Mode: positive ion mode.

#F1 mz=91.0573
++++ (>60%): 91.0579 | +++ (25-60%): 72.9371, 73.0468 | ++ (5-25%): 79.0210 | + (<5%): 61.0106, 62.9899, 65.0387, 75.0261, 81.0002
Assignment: Mass differences fit H2O to 73.0468. No confident formula. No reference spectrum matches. Elutes at 0.2 min.

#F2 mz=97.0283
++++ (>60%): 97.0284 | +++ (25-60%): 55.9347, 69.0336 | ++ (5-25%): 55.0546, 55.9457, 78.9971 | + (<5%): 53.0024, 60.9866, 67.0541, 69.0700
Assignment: Tentative composition C5H5O2+. Elutes at 0.2 min.

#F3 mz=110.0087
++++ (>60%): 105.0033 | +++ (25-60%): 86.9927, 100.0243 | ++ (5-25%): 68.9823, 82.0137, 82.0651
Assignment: Likely magnesium adduct ion: MgC3H4NO2+. Elutes at 0.3 min.

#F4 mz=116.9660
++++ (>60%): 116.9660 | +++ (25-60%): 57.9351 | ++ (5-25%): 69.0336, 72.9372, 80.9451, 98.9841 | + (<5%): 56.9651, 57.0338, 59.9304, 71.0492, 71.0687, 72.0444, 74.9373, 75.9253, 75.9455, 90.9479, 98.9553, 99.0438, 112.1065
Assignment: Likely inorganic or metal-containing ion. Elutes at 0.2 min.

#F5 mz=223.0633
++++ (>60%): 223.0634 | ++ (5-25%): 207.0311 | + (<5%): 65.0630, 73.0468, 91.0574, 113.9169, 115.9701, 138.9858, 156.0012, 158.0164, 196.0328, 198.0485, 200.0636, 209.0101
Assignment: Likely siloxane background ion. Elutes at 0.2 min.

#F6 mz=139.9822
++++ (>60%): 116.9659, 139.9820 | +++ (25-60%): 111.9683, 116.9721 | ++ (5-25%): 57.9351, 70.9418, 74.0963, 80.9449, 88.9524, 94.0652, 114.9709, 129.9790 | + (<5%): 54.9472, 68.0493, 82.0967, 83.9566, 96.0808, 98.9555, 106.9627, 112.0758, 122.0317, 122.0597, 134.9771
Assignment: Likely inorganic or metal-containing ion. Elutes at 0.3 min.

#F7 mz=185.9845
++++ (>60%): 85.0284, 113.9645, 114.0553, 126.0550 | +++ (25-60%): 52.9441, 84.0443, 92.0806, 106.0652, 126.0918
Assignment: Likely iron adduct ion: FeC5H8NO3+. This scan alone may not settle the call. Elutes at 0.3 min.

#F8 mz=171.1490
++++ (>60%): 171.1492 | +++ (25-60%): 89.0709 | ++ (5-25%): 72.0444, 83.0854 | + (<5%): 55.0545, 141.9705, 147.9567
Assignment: Ion C9H19N2O+, likely [M+H]+ of C9H18N2O; structure open. Elutes at 0.3 min.
Peak assignments: 55.0545 C4H7+; 72.0444 C3H6NO+ (loss of C6H13N); 83.0854 C6H11+ (loss of C3H8N2O); 89.0709 C3H9N2O+ (loss of C6H10); 171.1492 C9H19N2O+ (precursor)
Ranked candidates for C9H18N2O [M+H]+: 3-Cyclohexyl-1,1-dimethylurea, CN(C)C(=O)NC1CCCCC1: 0.28; something else: 0.72

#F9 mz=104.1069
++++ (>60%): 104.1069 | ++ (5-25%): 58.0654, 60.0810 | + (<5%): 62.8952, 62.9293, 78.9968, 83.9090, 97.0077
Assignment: Tentatively Choline, C[N+](C)(C)CCO or a related isomer (C5H14NO, [M]+). Elutes at 0.2 min.
Peak assignments: 58.0654 C3H8N+ (loss of C2H6O); 60.0810 C3H10N+ (loss of C2H4O); 104.1069 C5H14NO+ (precursor)
Ranked candidates for C5H14NO [M]+: Choline, C[N+](C)(C)CCO: 0.46; something else: 0.54

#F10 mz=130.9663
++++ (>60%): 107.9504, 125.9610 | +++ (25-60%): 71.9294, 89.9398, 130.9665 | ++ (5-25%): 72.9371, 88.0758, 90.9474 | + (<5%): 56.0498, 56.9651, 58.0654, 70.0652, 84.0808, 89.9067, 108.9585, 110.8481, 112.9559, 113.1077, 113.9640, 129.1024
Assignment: Likely inorganic or metal-containing ion. Elutes at 0.3 min.

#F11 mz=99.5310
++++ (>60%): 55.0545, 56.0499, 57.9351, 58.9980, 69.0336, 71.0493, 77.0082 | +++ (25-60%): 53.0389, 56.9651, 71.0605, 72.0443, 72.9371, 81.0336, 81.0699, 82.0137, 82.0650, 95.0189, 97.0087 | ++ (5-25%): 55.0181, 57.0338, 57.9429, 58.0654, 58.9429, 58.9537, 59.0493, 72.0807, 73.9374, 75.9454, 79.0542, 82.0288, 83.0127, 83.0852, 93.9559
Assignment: No confident formula. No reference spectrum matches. Elutes at 0.2 min.

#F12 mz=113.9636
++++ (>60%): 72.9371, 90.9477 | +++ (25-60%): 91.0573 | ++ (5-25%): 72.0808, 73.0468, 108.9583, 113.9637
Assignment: Likely iron adduct ion: FeC2H4NO+. Elutes at 0.3 min.

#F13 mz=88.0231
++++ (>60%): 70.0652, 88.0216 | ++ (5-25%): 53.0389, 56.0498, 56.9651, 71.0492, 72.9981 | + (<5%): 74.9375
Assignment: Small ions: 56.0498 C3H6N+. No confident formula. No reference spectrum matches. Elutes at 0.3 min.

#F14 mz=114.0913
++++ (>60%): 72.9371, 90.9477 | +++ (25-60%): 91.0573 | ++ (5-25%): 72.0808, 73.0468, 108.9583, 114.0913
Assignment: The ion is C6H12NO+. This ion alone may not settle the call. Some main peaks are unassigned, so the spectrum may be mixed. Elutes at 0.2 min.

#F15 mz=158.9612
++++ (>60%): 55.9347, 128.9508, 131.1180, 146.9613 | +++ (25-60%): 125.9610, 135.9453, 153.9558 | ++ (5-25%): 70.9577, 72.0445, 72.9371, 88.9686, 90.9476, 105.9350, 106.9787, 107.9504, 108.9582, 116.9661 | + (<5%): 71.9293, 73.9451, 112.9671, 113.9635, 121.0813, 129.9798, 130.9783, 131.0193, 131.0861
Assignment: Likely inorganic or metal-containing ion. Elutes at 0.2 min.

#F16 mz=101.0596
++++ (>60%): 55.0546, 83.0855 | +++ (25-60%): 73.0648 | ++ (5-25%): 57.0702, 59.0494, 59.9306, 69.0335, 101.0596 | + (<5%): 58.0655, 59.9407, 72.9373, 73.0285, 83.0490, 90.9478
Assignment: Ion C5H9O2+, likely [M+H]+ of C5H8O2; structure open. Elutes at 0.2 min.
Peak assignments: 55.0546 C4H7+ (loss of CH2O2); 57.0702 C4H9+ (loss of CO2); 59.0494 C3H7O+ (loss of C2H2O); 69.0335 C4H5O+ (loss of CH4O); 73.0648 C4H9O+ (loss of CO); 101.0596 C5H9O2+ (precursor)
Ranked candidates for C5H8O2 [M+H]+: Methyl methacrylate, C=C(C)C(=O)OC: 0.20; Tiglic acid, CC=C(C)C(=O)O: 0.05; something else: 0.75

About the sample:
Species: Homo sapiens
Preparation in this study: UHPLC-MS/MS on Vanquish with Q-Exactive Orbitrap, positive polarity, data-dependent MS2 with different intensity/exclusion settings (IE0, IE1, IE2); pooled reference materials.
Extract: wet
Treatment: vegan diet
Material: stool
Method: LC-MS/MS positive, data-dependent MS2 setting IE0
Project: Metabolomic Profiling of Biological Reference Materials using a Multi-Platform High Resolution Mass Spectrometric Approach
